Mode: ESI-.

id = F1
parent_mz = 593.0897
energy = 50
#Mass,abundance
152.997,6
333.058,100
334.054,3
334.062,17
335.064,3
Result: Formula candidates: C16H27N4O16P2- (100% of fragment height).
